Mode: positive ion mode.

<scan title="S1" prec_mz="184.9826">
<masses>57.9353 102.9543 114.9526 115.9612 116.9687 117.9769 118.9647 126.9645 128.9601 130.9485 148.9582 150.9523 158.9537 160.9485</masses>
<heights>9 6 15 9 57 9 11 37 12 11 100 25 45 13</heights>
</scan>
Likely inorganic or metal-containing ion. Estimated probability 0.80. It comes off at 11.2 min.

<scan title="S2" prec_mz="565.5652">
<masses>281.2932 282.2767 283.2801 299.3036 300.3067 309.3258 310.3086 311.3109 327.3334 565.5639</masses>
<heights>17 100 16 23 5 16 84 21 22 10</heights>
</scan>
[M+H]+ of C36H72N2O2; probably N-[2-(hexadecanoylamino)ethyl]octadecanamide, CCCCCCCCCCCCCCCCCC(=O)NCCNC(=O)CCCCCCCCCCCCCCC or a near isomer. Likely class: Fatty Acyls. Estimated probability 0.73. It comes off at 9.4 min.
Chance of each structure for C36H72N2O2 [M+H]+: N-[2-(hexadecanoylamino)ethyl]octadecanamide, CCCCCCCCCCCCCCCCCC(=O)NCCNC(=O)CCCCCCCCCCCCCCC 73%; not listed 27%
Assigned peaks: 565.5639 C36H73N2O2+ precursor; 310.3086 C20H40NO+; 309.3258 C20H41N2+; 299.3036 C18H39N2O+; 282.2767 C18H36NO+; 281.2932 C18H37N2+

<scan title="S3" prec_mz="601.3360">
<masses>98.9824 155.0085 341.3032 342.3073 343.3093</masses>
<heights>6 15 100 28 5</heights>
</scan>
Probably LPI 18:0, C27H53O12P, as [M+H]+. Estimated probability 0.78. It comes off at 7.0 min.
Assigned peaks: 341.3032 C21H41O3+

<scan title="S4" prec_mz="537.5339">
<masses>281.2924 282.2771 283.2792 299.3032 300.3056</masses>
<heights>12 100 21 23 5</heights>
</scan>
Tentatively N-[2-(hexadecanoylamino)ethyl]hexadecanamide, CCCCCCCCCCCCCCCC(=O)NCCNC(=O)CCCCCCCCCCCCCCC or a related isomer (C34H68N2O2, [M+H]+). Likely class: Fatty Acyls. Estimated probability 0.68. It comes off at 11.3 min.
Chance of each structure for C34H68N2O2 [M+H]+: N-[2-(hexadecanoylamino)ethyl]hexadecanamide, CCCCCCCCCCCCCCCC(=O)NCCNC(=O)CCCCCCCCCCCCCCC 68%; not listed 32%
Assigned peaks: 299.3032 C18H39N2O+; 282.2771 C18H36NO+; 281.2924 C18H37N2+

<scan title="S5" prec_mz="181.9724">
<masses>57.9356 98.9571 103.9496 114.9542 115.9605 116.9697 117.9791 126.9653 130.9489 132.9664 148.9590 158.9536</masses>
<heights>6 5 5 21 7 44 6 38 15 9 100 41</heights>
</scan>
Likely inorganic or metal-containing ion. Estimated probability 0.80. It comes off at 10.9 min.

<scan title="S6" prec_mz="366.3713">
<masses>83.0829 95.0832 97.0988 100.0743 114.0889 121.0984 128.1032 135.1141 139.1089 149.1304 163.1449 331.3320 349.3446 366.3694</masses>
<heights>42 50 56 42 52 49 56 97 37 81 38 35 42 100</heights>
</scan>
The ion is C24H48NO+. This scan alone may not settle the call. Much of the strong signal is not assigned to this ion. It comes off at 9.8 min.

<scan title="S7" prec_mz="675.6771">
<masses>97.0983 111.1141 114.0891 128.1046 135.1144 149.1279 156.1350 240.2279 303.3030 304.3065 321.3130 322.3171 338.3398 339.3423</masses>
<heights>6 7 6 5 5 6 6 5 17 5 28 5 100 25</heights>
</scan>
Probably FA 22:1 amide, C22H43NO, as [2M+H]+. Another ion of the same compound would help confirm this. Estimated probability 0.84. It comes off at 9.2 min.
Assigned peaks: 338.3398 C22H44NO+; 321.3130 C22H41O+; 303.3030 C22H39+; 149.1279 C6H17N2O2+

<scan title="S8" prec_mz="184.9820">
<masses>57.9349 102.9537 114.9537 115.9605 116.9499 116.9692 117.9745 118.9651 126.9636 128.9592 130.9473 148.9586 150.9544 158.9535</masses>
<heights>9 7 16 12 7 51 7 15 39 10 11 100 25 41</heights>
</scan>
Likely inorganic or metal-containing ion. Estimated probability 0.80. It comes off at 11.7 min.

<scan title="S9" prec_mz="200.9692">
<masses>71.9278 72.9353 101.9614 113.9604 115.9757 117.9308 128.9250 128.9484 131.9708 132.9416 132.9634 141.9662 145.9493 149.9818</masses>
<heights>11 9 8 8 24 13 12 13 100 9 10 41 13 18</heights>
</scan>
Likely inorganic or metal-containing ion. Estimated probability 0.80. It comes off at 12.3 min.

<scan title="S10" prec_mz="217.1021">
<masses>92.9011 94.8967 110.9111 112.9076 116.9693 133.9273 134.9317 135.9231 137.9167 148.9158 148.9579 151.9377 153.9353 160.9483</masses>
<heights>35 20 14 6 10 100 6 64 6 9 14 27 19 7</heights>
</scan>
Likely inorganic or metal-containing ion. Estimated probability 0.80. It comes off at 10.8 min.

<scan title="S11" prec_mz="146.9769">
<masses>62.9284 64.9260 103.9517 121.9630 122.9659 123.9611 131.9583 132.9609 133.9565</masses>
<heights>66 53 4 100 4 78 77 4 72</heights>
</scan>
Likely inorganic or metal-containing ion. Estimated probability 0.80. It comes off at 12.1 min.

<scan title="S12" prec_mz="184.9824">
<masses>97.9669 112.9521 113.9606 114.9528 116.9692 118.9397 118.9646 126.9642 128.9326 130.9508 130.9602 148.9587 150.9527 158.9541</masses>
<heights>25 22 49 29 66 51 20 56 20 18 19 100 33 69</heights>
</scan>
Likely inorganic or metal-containing ion. Estimated probability 0.80. It comes off at 12.2 min.

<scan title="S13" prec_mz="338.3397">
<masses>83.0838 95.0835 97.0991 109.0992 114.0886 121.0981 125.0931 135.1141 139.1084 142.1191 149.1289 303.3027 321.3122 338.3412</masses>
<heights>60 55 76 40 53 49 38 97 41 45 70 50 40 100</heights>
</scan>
The ion is C22H44NO+. This scan alone may not settle the call. Much of the strong signal is not assigned to this ion. It comes off at 9.2 min.

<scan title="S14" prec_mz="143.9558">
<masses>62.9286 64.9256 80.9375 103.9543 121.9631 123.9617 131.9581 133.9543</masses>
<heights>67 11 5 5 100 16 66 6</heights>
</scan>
Likely inorganic or metal-containing ion. Estimated probability 0.80. It comes off at 10.1 min.

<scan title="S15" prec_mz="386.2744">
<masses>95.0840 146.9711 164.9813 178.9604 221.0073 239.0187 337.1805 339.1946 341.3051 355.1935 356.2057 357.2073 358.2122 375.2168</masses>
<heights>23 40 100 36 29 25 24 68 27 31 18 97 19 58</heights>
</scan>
No confident match or formula. It comes off at 8.6 min.

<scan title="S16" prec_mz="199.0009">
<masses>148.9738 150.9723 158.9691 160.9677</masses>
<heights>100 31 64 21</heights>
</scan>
Likely inorganic or metal-containing ion. Estimated probability 0.80. It comes off at 12.1 min.

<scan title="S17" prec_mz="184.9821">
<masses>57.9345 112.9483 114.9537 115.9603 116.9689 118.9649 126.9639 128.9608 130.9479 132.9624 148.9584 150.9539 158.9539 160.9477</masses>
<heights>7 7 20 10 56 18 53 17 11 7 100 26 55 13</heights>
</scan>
Likely inorganic or metal-containing ion. Estimated probability 0.80. It comes off at 10.7 min.

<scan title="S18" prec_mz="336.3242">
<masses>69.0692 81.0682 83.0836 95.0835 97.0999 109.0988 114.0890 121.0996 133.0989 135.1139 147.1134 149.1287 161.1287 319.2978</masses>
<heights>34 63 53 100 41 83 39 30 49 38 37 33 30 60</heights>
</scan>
Tentative composition C22H42NO+. This scan alone may not settle the call. Much of the strong signal is not assigned to this ion. It comes off at 8.8 min.

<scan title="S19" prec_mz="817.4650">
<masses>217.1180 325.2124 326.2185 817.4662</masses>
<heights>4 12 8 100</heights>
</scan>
C50H66NaO8+; most likely C50H66O8 as [M+Na]+. No structure assigned. This scan alone may not settle the call. Estimated probability 0.73. It comes off at 8.2 min.
Chance of each structure for C50H66O8 [M+Na]+: CC(C)(C)c1cc(C(C)(CC(=O)OCCOC(=O)CC(C)(c2ccc(O)c(C(C)(C)C)c2)c2ccc(O)c(C(C)(C)C)c2)c2ccc(O)c(C(C)(C)C)c2)ccc1O 37%; CC(C)(C)c1cc(O)ccc1C(C)(CC(=O)OCCOC(=O)CC(C)(c1ccc(O)cc1C(C)(C)C)c1ccc(O)cc1C(C)(C)C)c1ccc(O)cc1C(C)(C)C 5%; not listed 58%
Assigned peaks: 817.4662 C50H66NaO8+ precursor; 326.2185 C20H31NaO2+•; 325.2124 C20H30NaO2+; 217.1180 C12H18NaO2+

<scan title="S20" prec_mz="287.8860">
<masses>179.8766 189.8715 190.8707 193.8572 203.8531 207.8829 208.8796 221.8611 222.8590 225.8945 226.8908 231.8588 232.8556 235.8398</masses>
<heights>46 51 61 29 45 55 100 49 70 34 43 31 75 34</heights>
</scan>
Likely inorganic or metal-containing ion. Estimated probability 0.80. It comes off at 12.2 min.

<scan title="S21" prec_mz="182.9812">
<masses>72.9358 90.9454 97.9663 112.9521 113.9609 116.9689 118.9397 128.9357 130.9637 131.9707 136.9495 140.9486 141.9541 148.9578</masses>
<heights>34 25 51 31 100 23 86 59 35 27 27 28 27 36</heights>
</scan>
Likely inorganic or metal-containing ion. Estimated probability 0.80. It comes off at 12.3 min.

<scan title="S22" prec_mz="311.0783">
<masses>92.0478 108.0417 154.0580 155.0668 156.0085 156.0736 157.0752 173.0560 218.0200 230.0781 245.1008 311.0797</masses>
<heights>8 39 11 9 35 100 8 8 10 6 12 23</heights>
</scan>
Likely Sulfadimethoxine, COc1cc(NS(=O)(=O)c2ccc(N)cc2)nc(OC)n1 (C12H14N4O4S, [M+H]+). Much of the strong signal is not assigned to this ion. It comes off at 3.9 min.

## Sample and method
Organism or sample type: Mus musculus
Instrument: impact
Study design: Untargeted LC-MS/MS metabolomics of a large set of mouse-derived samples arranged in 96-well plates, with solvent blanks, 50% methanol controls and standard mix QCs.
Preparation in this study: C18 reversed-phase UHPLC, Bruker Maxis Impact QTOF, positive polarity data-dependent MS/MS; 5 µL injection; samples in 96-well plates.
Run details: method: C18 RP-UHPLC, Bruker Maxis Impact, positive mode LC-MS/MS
Tags: GNPS, Metabolomics, mus musculus
Repository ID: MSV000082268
